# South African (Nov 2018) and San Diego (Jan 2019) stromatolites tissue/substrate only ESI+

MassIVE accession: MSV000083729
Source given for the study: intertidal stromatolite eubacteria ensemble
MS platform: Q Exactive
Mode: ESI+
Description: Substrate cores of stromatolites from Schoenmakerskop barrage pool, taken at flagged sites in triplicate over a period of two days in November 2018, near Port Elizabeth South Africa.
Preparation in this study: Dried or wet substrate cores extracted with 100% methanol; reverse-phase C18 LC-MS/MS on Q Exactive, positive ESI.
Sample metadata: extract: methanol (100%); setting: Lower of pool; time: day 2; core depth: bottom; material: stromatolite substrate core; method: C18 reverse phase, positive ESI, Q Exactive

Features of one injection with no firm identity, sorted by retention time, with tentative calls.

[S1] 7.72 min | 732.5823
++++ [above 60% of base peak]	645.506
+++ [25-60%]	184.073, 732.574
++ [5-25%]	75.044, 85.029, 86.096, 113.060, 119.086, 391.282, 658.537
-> By mass alone: 119.086 C9H11+, 113.060 C6H9O2+, 86.096 C5H12N+, 85.029 C4H5O2+, 75.044 C3H7O2+. No formula scored well. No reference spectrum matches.

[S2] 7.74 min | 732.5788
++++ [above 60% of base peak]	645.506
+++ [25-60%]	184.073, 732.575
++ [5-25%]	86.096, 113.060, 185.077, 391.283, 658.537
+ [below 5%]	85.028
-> By mass alone: 113.060 C6H9O2+, 86.096 C5H12N+. No formula scored well. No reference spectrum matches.

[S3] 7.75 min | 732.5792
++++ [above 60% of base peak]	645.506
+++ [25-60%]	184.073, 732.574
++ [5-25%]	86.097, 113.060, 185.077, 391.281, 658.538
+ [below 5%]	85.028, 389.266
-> By mass alone: 113.060 C6H9O2+, 86.097 C5H12N+. No formula scored well. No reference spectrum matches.
